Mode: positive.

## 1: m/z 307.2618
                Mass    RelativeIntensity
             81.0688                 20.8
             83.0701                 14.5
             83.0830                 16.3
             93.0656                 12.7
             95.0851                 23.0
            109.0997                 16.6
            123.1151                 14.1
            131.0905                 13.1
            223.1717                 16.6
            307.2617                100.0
Composition C20H35O2+; not identified further. Observed at 9.9 min.

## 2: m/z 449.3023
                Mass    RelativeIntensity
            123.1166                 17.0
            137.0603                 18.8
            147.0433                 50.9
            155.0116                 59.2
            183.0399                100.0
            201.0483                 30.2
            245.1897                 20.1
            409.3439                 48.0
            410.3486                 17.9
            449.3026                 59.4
Small ions: 123.1166 C9H15+. Observed at 9.7 min.

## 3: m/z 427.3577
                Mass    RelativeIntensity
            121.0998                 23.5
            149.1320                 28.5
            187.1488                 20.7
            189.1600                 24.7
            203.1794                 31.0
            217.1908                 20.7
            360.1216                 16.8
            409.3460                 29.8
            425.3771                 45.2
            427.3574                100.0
Ion C29H47O2+, likely [M+H]+ of C29H46O2; structure open. Observed at 9.9 min.

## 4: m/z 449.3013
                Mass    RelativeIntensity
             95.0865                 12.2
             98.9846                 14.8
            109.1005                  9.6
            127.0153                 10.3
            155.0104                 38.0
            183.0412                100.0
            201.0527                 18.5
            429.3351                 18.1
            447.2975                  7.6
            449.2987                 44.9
Best ion formula, uncertain: C23H46O6P+. Observed at 9.9 min.
Assigned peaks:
- 98.9846 H4O4P+
- 109.1005 C8H13+
- 127.0153 C2H8O4P+
- 155.0104 C3H8O5P+
- 183.0412 C5H12O5P+
- 449.2987 precursor

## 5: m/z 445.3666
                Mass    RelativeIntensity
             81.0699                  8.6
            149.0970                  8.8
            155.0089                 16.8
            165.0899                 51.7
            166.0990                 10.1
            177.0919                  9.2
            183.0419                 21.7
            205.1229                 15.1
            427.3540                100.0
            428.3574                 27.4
Composition C29H49O3+; not identified further. This scan alone may not settle the call. Observed at 9.8 min.
Assigned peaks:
- 81.0699 C6H9+
- 165.0899 C10H13O2+
- 166.0990 C10H14O2+•
- 427.3540 C29H47O2+ (H2O lost)

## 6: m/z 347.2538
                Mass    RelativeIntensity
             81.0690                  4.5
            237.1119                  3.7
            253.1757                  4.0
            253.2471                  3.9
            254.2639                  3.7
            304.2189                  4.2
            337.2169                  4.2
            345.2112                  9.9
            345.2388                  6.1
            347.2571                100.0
Small ions: 81.0690 C6H9+. Observed at 9.9 min.

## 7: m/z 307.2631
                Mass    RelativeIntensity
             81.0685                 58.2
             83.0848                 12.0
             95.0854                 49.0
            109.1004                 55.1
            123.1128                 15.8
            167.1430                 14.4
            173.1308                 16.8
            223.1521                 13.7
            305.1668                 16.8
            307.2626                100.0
Composition C20H35O2+; not identified further. Observed at 9.9 min.

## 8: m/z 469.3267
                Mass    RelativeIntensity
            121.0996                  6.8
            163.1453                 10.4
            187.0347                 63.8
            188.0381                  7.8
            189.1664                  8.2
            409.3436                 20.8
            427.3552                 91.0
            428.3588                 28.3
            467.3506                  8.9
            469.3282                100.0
Best ion formula, uncertain: C28H46NaO4+. Another ion of the same compound would help confirm this. Observed at 10.0 min.

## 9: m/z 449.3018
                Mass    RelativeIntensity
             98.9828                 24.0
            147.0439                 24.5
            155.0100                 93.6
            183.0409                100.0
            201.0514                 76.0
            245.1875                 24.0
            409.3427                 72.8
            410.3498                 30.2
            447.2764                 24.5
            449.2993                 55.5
Not annotated. Observed at 9.7 min.

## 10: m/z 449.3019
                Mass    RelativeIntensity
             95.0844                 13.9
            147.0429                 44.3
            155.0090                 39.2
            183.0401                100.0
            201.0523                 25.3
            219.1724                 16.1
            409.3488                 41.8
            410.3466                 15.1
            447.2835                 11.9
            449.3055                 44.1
Small ions: 95.0844 C7H11+. Observed at 9.7 min.

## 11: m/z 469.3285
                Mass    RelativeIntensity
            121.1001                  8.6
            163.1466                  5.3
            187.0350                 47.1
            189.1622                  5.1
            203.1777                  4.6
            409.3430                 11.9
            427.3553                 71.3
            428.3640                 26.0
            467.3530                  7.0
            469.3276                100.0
Best ion formula, uncertain: C28H46NaO4+. Observed at 10.0 min.

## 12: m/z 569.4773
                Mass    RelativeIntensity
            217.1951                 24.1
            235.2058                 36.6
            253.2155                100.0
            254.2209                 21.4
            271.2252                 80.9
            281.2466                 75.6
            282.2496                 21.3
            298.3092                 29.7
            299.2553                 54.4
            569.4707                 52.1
Best ion formula, uncertain: C34H65O6+. Observed at 9.9 min.
Assigned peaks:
- 217.1951 C16H25+
- 235.2058 C16H27O+
- 253.2155 C16H29O2+
- 271.2252 C16H31O3+
- 281.2466 C18H33O2+
- 299.2553 C18H35O3+
- 569.4707 precursor

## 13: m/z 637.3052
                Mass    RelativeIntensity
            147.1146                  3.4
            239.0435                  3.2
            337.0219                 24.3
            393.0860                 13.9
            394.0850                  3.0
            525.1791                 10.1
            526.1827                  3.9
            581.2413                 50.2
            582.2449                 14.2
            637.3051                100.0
Best ion formula, uncertain: C33H51O8P2+. Observed at 9.9 min.
Chance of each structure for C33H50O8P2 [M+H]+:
- CC(C)(C)c1ccc(OP2(=O)OCC3(CO2)COP(=O)(Oc2ccc(C(C)(C)C)cc2C(C)(C)C)OC3)c(C(C)(C)C)c1: 28%
- something else: 72%
Assigned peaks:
- 239.0435 C4H17O7P2+
- 337.0219 C11H15O8P2+
- 393.0860 C15H23O8P2+
- 525.1791 C25H35O8P2+
- 581.2413 C29H43O8P2+ (C4H8 lost)
- 637.3051 precursor

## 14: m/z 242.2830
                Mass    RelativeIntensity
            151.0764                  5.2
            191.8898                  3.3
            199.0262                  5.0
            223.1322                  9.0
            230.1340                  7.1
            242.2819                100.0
Composition C16H36N+; not identified further. Observed at 9.9 min.

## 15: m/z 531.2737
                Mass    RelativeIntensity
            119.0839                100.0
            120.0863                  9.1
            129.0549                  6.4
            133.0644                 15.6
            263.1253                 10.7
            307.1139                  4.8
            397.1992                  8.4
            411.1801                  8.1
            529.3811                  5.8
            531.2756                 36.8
Candidate ion formulas, none certain: C33H39O6+ (68% of fragment height); C28H44NaO6S+ (76% of fragment height). Small ions: 129.0549 C6H9O3+. Observed at 9.8 min.

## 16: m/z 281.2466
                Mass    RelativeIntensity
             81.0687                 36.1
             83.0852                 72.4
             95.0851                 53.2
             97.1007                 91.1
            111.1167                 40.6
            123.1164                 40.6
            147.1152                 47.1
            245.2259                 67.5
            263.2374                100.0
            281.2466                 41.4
Composition C18H33O2+; not identified further. Observed at 9.6 min.
Assigned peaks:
- 81.0687 C6H9+
- 83.0852 C6H11+
- 95.0851 C7H11+
- 97.1007 C7H13+
- 111.1167 C8H15+
- 123.1164 C9H15+
- 147.1152 C11H15+
- 245.2259 C18H29+ (2 H2O lost)
- 281.2466 precursor

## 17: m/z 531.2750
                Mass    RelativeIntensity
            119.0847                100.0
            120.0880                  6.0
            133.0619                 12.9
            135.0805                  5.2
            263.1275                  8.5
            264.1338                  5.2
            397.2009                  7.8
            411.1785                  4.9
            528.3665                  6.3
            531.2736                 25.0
Small ions: 135.0805 C9H11O+, 119.0847 C9H11+. Observed at 9.8 min.

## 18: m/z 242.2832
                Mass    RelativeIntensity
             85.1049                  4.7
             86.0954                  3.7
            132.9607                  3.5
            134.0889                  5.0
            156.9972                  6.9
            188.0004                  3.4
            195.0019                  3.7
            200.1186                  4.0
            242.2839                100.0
Best ion formula, uncertain: C16H36N+. Observed at 9.8 min.

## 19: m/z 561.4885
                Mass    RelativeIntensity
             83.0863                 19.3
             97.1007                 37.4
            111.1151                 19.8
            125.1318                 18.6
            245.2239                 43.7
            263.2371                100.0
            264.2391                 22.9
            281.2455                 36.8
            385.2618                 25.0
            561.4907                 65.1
Candidate ion formulas, none certain: C36H65O4+ (55% of fragment height). Small ions: 125.1318 C9H17+, 97.1007 C7H13+. Observed at 9.6 min.

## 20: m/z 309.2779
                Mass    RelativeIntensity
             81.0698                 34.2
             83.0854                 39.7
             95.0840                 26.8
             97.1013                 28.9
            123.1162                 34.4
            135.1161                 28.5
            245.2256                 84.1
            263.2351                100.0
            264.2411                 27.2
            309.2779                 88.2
Tentatively the lipid FA 18:2 ethyl ester (C20H36O2, [M+H]+). Observed at 9.6 min.
Assigned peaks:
- 81.0698 C6H9+
- 83.0854 C6H11+
- 97.1013 C7H13+
- 123.1162 C9H15+
- 135.1161 C10H15+
- 245.2256 C18H29+ (C2H8O2 lost)
- 263.2351 C18H31O+ (C2H6O lost)
- 309.2779 precursor

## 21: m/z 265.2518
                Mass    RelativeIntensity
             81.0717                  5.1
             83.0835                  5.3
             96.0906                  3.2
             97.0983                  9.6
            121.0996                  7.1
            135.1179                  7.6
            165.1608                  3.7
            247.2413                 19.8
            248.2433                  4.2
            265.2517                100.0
Tentatively the lipid FA 18:1 (C18H34O2, [M+H-H2O]+). This scan alone may not settle the call. Observed at 9.6 min.
Assigned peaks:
- 121.0996 C9H13+
- 247.2413 C18H31+ (H2O lost)
- 265.2517 precursor

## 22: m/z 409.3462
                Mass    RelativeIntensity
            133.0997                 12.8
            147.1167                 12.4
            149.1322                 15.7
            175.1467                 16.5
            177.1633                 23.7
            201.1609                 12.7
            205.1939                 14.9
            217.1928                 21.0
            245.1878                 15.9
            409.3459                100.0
Best ion formula, uncertain: C29H45O+. This scan alone may not settle the call. Observed at 9.8 min.
Assigned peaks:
- 133.0997 C10H13+
- 147.1167 C11H15+
- 149.1322 C11H17+
- 175.1467 C13H19+
- 177.1633 C13H21+
- 205.1939 C15H25+
- 217.1928 C16H25+
- 245.1878 C17H25O+
- 409.3459 precursor

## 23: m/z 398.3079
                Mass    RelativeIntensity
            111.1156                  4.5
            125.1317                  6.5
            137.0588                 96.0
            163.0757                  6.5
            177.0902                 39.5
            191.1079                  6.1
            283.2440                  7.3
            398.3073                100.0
Candidate ion formulas, none certain: C23H44NO2S+ (79% of fragment height). Small ions: 125.1317 C9H17+. Observed at 10.0 min.

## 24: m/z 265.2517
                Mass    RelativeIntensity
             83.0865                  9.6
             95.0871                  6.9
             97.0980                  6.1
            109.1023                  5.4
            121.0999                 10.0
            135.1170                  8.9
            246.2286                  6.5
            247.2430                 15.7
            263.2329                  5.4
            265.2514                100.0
Composition C18H33O+; not identified further. This scan alone may not settle the call. Observed at 9.6 min.

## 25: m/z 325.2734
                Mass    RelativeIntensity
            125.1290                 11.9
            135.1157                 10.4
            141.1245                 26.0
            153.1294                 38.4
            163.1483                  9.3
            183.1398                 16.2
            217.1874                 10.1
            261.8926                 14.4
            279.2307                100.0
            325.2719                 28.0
Best ion formula, uncertain: C20H37O3+. Observed at 9.9 min.

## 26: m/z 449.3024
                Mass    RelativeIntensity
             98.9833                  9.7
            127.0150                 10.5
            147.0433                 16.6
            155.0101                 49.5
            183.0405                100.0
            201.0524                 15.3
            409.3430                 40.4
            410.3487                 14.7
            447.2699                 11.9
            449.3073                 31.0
Not annotated. Observed at 9.7 min.

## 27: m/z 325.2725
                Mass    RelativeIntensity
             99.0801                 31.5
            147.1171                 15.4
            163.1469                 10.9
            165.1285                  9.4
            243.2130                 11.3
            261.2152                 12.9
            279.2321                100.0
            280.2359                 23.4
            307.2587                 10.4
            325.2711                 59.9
Composition C20H37O3+; not identified further. This scan alone may not settle the call. Observed at 10.0 min.
Assigned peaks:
- 99.0801 C6H11O+
- 147.1171 C11H15+
- 163.1469 C12H19+
- 279.2321 C18H31O2+ (C2H6O lost)
- 325.2711 precursor

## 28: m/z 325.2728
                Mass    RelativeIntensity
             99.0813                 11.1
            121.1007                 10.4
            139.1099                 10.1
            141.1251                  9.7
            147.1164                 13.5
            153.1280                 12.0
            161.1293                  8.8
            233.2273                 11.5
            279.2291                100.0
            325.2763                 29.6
Composition C20H37O3+; not identified further. This scan alone may not settle the call. Observed at 9.9 min.
Assigned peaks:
- 121.1007 C9H13+
- 147.1164 C11H15+
- 279.2291 C18H31O2+ (C2H6O lost)

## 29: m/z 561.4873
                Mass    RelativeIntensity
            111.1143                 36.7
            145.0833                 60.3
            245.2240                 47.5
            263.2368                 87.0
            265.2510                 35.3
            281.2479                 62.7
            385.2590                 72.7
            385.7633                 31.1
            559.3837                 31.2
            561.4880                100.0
Composition C36H65O4+; not identified further. This scan alone may not settle the call. Observed at 9.6 min.

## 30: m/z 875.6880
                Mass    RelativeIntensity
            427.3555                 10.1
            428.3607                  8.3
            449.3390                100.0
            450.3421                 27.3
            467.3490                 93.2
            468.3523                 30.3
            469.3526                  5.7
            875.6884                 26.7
Best ion formula, uncertain: C58H92NaO4+. Another ion of the same compound would help confirm this. Observed at 9.7 min.
Assigned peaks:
- 427.3555 C29H47O2+
- 875.6884 precursor

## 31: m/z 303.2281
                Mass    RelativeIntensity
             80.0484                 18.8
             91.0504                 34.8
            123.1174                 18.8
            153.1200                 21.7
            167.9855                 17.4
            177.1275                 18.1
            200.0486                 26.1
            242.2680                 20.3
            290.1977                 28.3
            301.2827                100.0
Small ions: 80.0484 C5H6N+. Observed at 9.6 min.

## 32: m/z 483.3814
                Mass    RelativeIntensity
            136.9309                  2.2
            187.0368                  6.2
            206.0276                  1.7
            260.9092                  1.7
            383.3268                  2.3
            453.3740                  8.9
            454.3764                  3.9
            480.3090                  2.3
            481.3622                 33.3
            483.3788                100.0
Best ion formula, uncertain: C30H52NaO3+. This scan alone may not settle the call. Observed at 9.6 min.

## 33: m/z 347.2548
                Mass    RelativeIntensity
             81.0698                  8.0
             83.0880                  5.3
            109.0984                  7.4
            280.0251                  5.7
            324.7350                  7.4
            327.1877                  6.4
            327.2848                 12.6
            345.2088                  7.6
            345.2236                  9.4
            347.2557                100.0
Best ion formula, uncertain: C20H36NaO3+. Another ion of the same compound would help confirm this. Observed at 9.9 min.

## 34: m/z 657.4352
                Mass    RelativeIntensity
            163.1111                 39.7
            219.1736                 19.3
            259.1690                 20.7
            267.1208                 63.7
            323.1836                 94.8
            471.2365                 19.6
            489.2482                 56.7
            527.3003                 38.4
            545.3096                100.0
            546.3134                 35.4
[M+H]+ of C39H60O8; a weak lead is CC(C)(C)c1cc(CCC(=O)OCC(CO)(CO)COC(=O)CCc2cc(C(C)(C)C)c(O)c(C(C)(C)C)c2)cc(C(C)(C)C)c1O or something close to it. Observed at 9.8 min.
Chance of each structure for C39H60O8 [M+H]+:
- CC(C)(C)c1cc(CCC(=O)OCC(CO)(CO)COC(=O)CCc2cc(C(C)(C)C)c(O)c(C(C)(C)C)c2)cc(C(C)(C)C)c1O: 36%
- CC(C)(C)c1cc(CCC(=O)OCC(C)(COC(=O)CCc2cc(C(C)(C)C)c(O)c(C(C)(C)C)c2)C(O)O)cc(C(C)(C)C)c1O: 4%
- something else: 60%
Assigned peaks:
- 163.1111 C11H15O+
- 219.1736 C15H23O+
- 259.1690 C17H23O2+
- 267.1208 C14H19O5+
- 323.1836 C18H27O5+
- 471.2365 C27H35O7+
- 489.2482 C27H37O8+
- 527.3003 C31H43O7+
- 545.3096 C31H45O8+

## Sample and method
Species: Mus musculus
Acquired on: maXis
Sample: material: feces
Study: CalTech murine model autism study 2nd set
